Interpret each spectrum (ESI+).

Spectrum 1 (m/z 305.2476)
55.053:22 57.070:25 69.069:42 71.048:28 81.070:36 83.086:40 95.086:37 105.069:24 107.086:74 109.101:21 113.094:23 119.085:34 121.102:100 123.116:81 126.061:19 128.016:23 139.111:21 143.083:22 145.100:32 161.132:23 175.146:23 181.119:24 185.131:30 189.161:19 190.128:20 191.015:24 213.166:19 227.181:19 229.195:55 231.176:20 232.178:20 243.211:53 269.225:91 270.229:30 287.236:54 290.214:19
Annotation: The ion is C20H33O2+. RT = 268 s

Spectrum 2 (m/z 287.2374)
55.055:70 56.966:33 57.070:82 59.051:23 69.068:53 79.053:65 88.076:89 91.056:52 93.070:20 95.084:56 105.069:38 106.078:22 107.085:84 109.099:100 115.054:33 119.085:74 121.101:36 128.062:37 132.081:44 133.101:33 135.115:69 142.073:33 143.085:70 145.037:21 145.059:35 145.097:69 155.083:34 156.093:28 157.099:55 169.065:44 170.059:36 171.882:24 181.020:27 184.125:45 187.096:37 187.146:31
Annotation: Ion formula probably C20H31O+. Some main peaks are unassigned, so the spectrum may be mixed. RT = 269 s

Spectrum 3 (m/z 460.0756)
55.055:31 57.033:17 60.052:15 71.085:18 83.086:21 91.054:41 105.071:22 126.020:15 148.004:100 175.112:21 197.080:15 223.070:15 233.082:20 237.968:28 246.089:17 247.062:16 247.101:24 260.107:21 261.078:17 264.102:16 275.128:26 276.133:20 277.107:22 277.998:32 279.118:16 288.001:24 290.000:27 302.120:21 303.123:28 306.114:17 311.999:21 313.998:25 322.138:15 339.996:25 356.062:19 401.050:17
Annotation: Fragments with one fitting formula: 105.071 C8H9+, 91.054 C7H7+, 83.086 C6H11+, 71.085 C5H11+, 57.033 C3H5O+. Possible markers: 91.054 (benzyl or tropylium). No confident formula. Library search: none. RT = 270 s

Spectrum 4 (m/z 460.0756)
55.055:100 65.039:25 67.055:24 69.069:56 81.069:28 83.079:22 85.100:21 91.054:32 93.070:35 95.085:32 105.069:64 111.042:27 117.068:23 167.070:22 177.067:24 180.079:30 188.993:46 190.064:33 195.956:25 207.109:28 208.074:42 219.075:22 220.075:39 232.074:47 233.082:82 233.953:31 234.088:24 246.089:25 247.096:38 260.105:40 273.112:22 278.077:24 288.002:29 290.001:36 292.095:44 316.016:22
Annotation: Fragments with one fitting formula: 105.069 C8H9+, 95.085 C7H11+, 93.070 C7H9+, 91.054 C7H7+, 85.100 C6H13+, 69.069 C5H9+, 67.055 C5H7+, 65.039 C5H5+, 55.055 C4H7+. Possible markers: 91.054 (benzyl or tropylium). Formula candidates: C16H19N3O11P+ 0.09. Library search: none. RT = 270 s

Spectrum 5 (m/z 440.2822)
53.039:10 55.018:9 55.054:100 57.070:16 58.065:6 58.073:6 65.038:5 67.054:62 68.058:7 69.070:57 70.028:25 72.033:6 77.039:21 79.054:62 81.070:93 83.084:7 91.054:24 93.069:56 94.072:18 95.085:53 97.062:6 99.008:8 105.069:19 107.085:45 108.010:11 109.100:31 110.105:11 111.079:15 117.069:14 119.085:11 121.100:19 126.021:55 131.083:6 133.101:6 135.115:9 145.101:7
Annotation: C24H42NO4S+; most likely C24H41NO4S as [M+H]+. No structure assigned. This scan alone may not settle the call. Estimated probability 0.73. RT = 271 s.
Peak assignments: 145.101 C11H13+ | 133.101 C10H13+ | 126.021 C2H8NO3S+ | 121.100 C9H13+ | 119.085 C9H11+ | 109.100 C8H13+ | 107.085 C8H11+ | 105.069 C8H9+ | 99.008 C4H3O3+ | 95.085 C7H11+ | 93.069 C7H9+ | 91.054 C7H7+ | 81.070 C6H9+ | 79.054 C6H7+ | 77.039 C6H5+ | 70.028 C3H4NO+ | 69.070 C5H9+ | 67.054 C5H7+ | 65.038 C5H5+ | 58.065 C3H8N+ | 57.070 C4H9+ | 55.054 C4H7+ | 55.018 C3H3O+ | 53.039 C4H5+

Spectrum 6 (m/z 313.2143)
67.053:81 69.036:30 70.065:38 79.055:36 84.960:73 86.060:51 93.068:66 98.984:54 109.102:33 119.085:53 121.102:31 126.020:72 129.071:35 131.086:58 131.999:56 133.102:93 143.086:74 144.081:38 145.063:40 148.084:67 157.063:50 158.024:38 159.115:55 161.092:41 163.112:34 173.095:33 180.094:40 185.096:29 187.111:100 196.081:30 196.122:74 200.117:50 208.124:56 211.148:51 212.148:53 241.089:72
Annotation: Fragments with one fitting formula: 163.112 C11H15O+, 131.086 C10H11+, 119.085 C9H11+, 109.102 C8H13+, 86.060 C4H8NO+, 79.055 C6H7+, 70.065 C4H8N+. Possible markers: 70.065 (proline immonium). No confident formula. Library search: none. RT = 271 s

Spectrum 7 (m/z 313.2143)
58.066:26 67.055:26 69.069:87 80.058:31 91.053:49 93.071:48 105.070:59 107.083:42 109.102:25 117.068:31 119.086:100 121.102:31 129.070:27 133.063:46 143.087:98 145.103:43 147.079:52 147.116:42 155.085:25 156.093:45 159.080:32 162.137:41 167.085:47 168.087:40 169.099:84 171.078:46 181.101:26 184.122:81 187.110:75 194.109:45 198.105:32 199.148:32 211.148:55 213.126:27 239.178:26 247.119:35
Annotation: Ion formula probably C19H30NaO2+. Estimated probability 0.66. RT = 272 s.
Peak assignments: 213.126 C13H18NaO+ | 211.148 C16H19+ | 199.148 C15H19+ | 187.110 C11H16NaO+ | 171.078 C10H12NaO+ | 159.080 C11H11O+ | 156.093 C12H12+• | 155.085 C12H11+ | 129.070 C10H9+ | 119.086 C9H11+ | 109.102 C8H13+ | 105.070 C8H9+ | 91.053 C7H7+ | 69.069 C5H9+ | 67.055 C5H7+
Structure candidates for C19H30O2 [M+Na]+, most likely first: Dihydrotestosterone, CC12CCC3C(CCC4CC(=O)CCC43C)C1CCC2O, p=0.18 | none of these, p=0.82

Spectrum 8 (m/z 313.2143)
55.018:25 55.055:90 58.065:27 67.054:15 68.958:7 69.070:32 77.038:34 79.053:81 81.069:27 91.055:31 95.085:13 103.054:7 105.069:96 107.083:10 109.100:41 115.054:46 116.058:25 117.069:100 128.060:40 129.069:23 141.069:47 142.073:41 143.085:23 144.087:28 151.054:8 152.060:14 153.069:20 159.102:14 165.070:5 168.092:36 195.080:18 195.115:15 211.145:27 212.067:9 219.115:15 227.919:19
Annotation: Ion formula probably C19H30NaO2+. Estimated probability 0.69. RT = 272 s.
Peak assignments: 143.085 C11H11+ | 141.069 C11H9+ | 129.069 C10H9+ | 117.069 C9H9+ | 115.054 C9H7+ | 109.100 C8H13+ | 105.069 C8H9+ | 103.054 C8H7+ | 95.085 C7H11+ | 91.055 C7H7+ | 79.053 C6H7+ | 77.038 C6H5+ | 69.070 C5H9+ | 67.054 C5H7+ | 55.055 C4H7+ | 55.018 C3H3O+

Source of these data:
Organism: Tunicata
Mass spectrometer: 6545 Q-TOF LC/MS
Preparation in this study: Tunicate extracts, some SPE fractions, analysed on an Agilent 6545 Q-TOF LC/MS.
Material: tunicate
Method: Agilent 6545 Q-TOF LC/MS
Study: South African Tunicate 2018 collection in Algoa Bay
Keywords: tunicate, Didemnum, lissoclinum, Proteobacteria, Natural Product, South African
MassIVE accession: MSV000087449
